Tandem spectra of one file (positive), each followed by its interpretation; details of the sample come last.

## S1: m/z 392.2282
374.267 14
356.072 13
283.247 12
167.068 15
157.086 28 C8H13O3+
141.091 20 C8H13O2+
131.071 30 C6H11O3+
127.076 35 C7H11O2+
125.060 21 C7H9O2+
123.081 41 C8H11O+
121.100 15 C9H13+
115.075 57 C6H11O2+
113.060 77 C6H9O2+
111.080 19 C7H11O+
109.065 15 C7H9O+
101.059 32 C5H9O2+
99.044 100 C5H7O2+
97.065 75 C6H9O+
Assignment: Ion formula probably C18H34NO8+. RT = 3.2 min

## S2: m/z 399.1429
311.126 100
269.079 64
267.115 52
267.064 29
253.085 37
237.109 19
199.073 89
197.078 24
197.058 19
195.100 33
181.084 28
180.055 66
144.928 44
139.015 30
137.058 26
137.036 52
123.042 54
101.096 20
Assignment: Mass differences fit C6H10O4 to 253.085. Small ions: 101.096 C6H13O+. No confident formula. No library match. RT = 2.9 min

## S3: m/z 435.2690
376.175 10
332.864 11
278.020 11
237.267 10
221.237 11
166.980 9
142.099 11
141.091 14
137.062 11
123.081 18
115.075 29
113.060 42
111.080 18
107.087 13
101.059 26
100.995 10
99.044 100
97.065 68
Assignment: Small ions: 141.091 C8H13O2+, 123.081 C8H11O+, 115.075 C6H11O2+, 113.060 C6H9O2+, 99.044 C5H7O2+, 97.065 C6H9O+. Formula candidates: C20H39N2O8+ 0.11. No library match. RT = 3.4 min

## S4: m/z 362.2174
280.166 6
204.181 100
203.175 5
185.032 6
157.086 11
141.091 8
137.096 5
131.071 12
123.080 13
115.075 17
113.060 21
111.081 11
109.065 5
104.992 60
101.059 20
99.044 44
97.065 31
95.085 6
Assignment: Small ions: 157.086 C8H13O3+, 141.091 C8H13O2+, 131.071 C6H11O3+, 123.080 C8H11O+, 115.075 C6H11O2+, 113.060 C6H9O2+, 111.081 C7H11O+, 109.065 C7H9O+, 101.059 C5H9O2+, 99.044 C5H7O2+, 97.065 C6H9O+, 95.085 C7H11+. No confident formula. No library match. RT = 3.3 min

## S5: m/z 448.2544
318.191 15 C15H28NO6+
187.097 12 C9H15O4+
169.086 69 C9H13O3+
165.091 12 C10H13O2+
157.086 19 C8H13O3+
131.070 26 C6H11O3+
127.075 20 C7H11O2+
125.060 21 C7H9O2+
123.080 29 C8H11O+
115.075 81 C6H11O2+
113.060 39 C6H9O2+
111.080 19 C7H11O+
111.044 12 C6H7O2+
109.065 29 C7H9O+
101.060 31 C5H9O2+
99.044 80 C5H7O2+
97.065 100 C6H9O+
95.085 15 C7H11+
Assignment: Ion formula probably C21H38NO9+. RT = 3.1 min

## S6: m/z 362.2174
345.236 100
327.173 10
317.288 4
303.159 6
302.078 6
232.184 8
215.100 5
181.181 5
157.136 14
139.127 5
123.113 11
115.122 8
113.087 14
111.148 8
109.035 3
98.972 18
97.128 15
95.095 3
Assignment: The ion is C17H32NO7+. A better scan would help confirm this. Some main peaks are unassigned, so the spectrum may be mixed. RT = 3.4 min

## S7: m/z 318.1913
300.190 8
299.203 9
217.127 20
216.124 13 C10H18NO4+
176.092 7 C7H14NO4+
169.086 7 C9H13O3+
157.086 43 C8H13O3+
141.091 8 C8H13O2+
127.076 6 C7H11O2+
123.081 7 C8H11O+
115.075 33 C6H11O2+
113.060 8 C6H9O2+
111.081 5 C7H11O+
102.091 7
101.060 13 C5H9O2+
99.044 100 C5H7O2+
97.065 40 C6H9O+
95.085 6 C7H11+
Assignment: Likely formula C15H24O6 ([M+NH4]+, ion C15H28NO6+). RT = 3.1 min.
Structure candidates for C15H24O6 [M+NH4]+, most likely first: CC=COC1C(C2COC(C)(C)O2)OC2OC(C)(C)OC21, p=0.11; something else, p=0.89

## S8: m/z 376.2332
171.065 7 C8H11O4+
169.086 10 C9H13O3+
157.086 45 C8H13O3+
142.099 23
141.091 25 C8H13O2+
139.076 7 C8H11O2+
127.075 7 C7H11O2+
125.060 8 C7H9O2+
123.081 14 C8H11O+
121.102 7
115.075 34 C6H11O2+
113.060 25 C6H9O2+
111.080 8 C7H11O+
111.044 11 C6H7O2+
109.065 11 C7H9O+
101.060 16 C5H9O2+
99.044 100 C5H7O2+
97.065 36 C6H9O+
Assignment: Ion formula probably C18H34NO7+. A better scan would help confirm this. RT = 3.1 min

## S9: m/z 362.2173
345.258 11
244.140 12
204.181 66
168.007 24
159.129 10
157.086 15 C8H13O3+
132.838 9
131.070 17 C6H11O3+
123.080 32 C8H11O+
115.075 26 C6H11O2+
113.060 51 C6H9O2+
111.080 20 C7H11O+
107.085 13 C8H11+
104.992 38
101.996 10
101.060 49 C5H9O2+
99.044 100 C5H7O2+
97.065 74 C6H9O+
Assignment: Likely formula C17H28O7 ([M+NH4]+, ion C17H32NO7+). RT = 3.0 min

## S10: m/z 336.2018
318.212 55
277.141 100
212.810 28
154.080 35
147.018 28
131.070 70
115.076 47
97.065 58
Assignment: Ion formula probably C15H30NO7+. Another ion of the same compound would help confirm this. RT = 3.2 min

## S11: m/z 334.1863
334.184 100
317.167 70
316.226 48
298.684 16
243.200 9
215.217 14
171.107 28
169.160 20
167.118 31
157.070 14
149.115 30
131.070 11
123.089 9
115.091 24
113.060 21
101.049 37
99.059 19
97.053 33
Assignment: The ion is C15H28NO7+. A better scan would help confirm this. Some main peaks are unassigned, so the spectrum may be mixed. RT = 3.1 min

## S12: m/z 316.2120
316.213 100 precursor
260.150 1
257.176 4 C14H25O4+ loss of C2H5NO
256.163 3
255.159 1
239.127 1
221.118 1
216.123 23 C10H18NO4+
184.169 1
176.092 6 C7H14NO4+
159.065 1 C7H11O4+
155.144 1
144.102 1
111.044 1
102.091 1
Assignment: Likely formula C16H29NO5 ([M+H]+, ion C16H30NO5+). RT = 3.2 min.
Structure candidates for C16H29NO5 [M+H]+, most likely first: COC(=O)CCC(=O)OCCN1C(C)(C)CC(O)CC1(C)C, p=0.37; C=C(CC(=O)OC)OOCCN1C(C)(C)CC(O)CC1(C)C, p=0.17; something else, p=0.46

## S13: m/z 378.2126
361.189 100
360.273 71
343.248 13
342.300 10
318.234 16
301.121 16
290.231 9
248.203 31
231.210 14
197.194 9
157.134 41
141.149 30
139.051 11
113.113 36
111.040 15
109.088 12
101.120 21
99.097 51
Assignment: Ion formula probably C17H32NO8+. A better scan would help confirm this. RT = 3.3 min

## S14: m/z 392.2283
374.247 19
371.133 20
342.917 18
169.086 25 C9H13O3+
157.087 36
153.088 21
150.828 22
141.091 33 C8H13O2+
127.076 35
123.080 35 C8H11O+
121.101 20 C9H13+
115.075 34 C6H11O2+
113.060 71 C6H9O2+
111.080 41 C7H11O+
111.044 24 C6H7O2+
109.065 25 C7H9O+
99.044 100 C5H7O2+
97.065 74 C6H9O+
Assignment: Ion formula probably C18H34NO8+. RT = 3.0 min

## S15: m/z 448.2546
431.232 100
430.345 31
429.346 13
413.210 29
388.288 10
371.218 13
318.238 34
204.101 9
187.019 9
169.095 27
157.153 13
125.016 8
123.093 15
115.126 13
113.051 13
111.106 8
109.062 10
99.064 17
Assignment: Ion formula probably C21H38NO9+. A better scan would help confirm this. RT = 3.4 min

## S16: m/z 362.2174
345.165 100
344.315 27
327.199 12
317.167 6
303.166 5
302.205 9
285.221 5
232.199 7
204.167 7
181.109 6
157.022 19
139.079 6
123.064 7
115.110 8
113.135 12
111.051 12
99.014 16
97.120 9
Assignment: The ion is C17H32NO7+. A better scan would help confirm this. RT = 3.3 min

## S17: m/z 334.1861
233.987 26
215.128 79 C11H19O4+
169.087 49
145.875 26
141.091 30 C8H13O2+
131.071 53 C6H11O3+
125.060 32 C7H9O2+
115.075 65 C6H11O2+
113.059 61 C6H9O2+
101.059 63 C5H9O2+
99.044 90 C5H7O2+
97.065 100 C6H9O+
Assignment: Likely formula C15H24O7 ([M+NH4]+, ion C15H28NO7+). A better scan would help confirm this. RT = 2.9 min

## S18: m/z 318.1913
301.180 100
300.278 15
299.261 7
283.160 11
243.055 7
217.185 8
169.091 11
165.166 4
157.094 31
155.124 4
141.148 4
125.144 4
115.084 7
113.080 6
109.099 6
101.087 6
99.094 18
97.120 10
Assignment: The ion is C15H28NO6+. A better scan would help confirm this. Some main peaks are unassigned, so the spectrum may be mixed. RT = 3.1 min

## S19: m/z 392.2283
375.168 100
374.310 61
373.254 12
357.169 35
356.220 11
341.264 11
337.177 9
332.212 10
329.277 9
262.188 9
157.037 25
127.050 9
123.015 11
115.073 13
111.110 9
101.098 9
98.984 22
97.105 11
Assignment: Small ions: 127.050 C5H7N2O2+. No confident formula. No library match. RT = 3.0 min

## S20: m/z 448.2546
318.191 14 C15H28NO6+
169.086 83 C9H13O3+
165.091 15 C10H13O2+
157.086 18 C8H13O3+
141.091 17 C8H13O2+
131.070 38 C6H11O3+
127.076 15 C7H11O2+
125.059 22 C7H9O2+
123.081 34 C8H11O+
115.075 92 C6H11O2+
113.060 43 C6H9O2+
111.081 26 C7H11O+
111.044 17 C6H7O2+
109.065 41 C7H9O+
101.060 40 C5H9O2+
99.044 68 C5H7O2+
97.065 100 C6H9O+
95.085 14 C7H11+
Assignment: Ion formula probably C21H38NO9+. RT = 3.4 min

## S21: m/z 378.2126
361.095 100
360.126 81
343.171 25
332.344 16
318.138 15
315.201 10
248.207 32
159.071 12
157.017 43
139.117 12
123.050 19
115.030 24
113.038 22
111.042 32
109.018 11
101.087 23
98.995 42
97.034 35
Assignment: Small ions: 113.038 C9H5+. No confident formula. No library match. RT = 3.4 min

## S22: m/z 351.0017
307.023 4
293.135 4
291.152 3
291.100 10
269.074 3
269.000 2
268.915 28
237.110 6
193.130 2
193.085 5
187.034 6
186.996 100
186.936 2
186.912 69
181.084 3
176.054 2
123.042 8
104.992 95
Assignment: Likely salt cluster ion: C8H12O8Na5+. A better scan would help confirm this. RT = 2.8 min

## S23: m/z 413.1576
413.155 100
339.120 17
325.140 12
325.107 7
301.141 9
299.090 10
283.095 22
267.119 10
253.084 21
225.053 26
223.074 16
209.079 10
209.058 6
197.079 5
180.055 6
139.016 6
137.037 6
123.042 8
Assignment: Formula candidates: C21H26NaO7+ 0.14. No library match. RT = 2.9 min

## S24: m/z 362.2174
204.180 30
169.086 11 C9H13O3+
157.087 18 C8H13O3+
153.090 9 C9H13O2+
141.091 16 C8H13O2+
131.071 22 C6H11O3+
125.059 9 C7H9O2+
123.080 20 C8H11O+
115.075 39 C6H11O2+
113.059 40 C6H9O2+
111.080 25 C7H11O+
109.066 9 C7H9O+
104.992 12
101.060 32 C5H9O2+
99.044 100 C5H7O2+
97.065 64 C6H9O+
95.086 11 C7H11+
95.049 9 C6H7O+
Assignment: Likely formula C17H28O7 ([M+NH4]+, ion C17H32NO7+). RT = 3.4 min

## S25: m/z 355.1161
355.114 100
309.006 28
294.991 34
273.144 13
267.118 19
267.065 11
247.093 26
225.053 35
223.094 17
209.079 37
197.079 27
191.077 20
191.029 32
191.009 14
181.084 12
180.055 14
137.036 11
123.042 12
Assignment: No confident formula. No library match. RT = 2.9 min

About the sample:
Organism: Homo sapiens
Mass spectrometer: LTQ Velos ETD
Run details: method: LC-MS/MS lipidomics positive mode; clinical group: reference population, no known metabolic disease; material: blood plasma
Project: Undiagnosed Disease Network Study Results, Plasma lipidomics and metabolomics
